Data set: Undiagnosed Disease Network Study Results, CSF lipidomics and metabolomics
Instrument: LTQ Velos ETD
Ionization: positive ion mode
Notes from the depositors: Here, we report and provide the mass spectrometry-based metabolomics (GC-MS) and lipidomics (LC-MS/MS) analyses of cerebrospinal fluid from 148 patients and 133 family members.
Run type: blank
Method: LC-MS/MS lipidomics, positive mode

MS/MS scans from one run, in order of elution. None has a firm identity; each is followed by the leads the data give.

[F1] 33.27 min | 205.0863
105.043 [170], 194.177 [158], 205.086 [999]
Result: Tentative composition C12H13O3+. A better scan would help confirm this.

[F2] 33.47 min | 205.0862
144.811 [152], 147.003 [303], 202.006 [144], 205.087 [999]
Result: Tentative composition C12H13O3+. A better scan would help confirm this.

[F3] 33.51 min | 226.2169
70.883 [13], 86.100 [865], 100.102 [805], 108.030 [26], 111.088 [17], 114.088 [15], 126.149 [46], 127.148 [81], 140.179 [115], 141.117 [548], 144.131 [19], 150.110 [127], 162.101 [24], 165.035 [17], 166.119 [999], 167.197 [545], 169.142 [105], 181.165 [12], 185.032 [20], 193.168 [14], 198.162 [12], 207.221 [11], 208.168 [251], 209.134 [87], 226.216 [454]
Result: Tentative composition C14H28NO+. A better scan would help confirm this. Much of the strong signal is not assigned to this ion.

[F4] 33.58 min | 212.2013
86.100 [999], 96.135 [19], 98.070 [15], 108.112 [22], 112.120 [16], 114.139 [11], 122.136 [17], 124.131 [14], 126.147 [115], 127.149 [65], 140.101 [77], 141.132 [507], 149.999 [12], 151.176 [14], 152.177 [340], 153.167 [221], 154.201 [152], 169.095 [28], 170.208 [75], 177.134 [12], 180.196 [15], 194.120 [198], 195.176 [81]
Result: Tentative composition C13H26NO+. A better scan would help confirm this. Much of the strong signal is not assigned to this ion.

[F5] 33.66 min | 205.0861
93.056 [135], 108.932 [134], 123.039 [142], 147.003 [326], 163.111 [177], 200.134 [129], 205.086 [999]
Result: Tentative composition C12H13O3+. A better scan would help confirm this.

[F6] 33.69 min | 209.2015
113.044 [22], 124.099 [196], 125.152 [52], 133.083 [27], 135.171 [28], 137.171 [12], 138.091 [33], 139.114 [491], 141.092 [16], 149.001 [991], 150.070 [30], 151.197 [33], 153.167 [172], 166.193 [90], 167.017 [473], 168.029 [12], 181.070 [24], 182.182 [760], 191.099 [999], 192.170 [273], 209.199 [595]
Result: Likely siloxane background ion. A better scan would help confirm this.

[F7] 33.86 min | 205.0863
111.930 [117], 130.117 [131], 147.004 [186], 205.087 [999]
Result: Ion formula C12H13O3+; adduct and structure open. A better scan would help confirm this.

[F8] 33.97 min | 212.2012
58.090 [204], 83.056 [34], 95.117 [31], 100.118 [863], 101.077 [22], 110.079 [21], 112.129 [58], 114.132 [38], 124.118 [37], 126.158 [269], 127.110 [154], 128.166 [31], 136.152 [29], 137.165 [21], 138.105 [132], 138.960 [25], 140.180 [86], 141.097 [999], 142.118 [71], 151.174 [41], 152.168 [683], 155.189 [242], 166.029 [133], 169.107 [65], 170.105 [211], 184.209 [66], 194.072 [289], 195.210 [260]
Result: Tentative composition C13H26NO+. Much of the strong signal is not assigned to this ion.
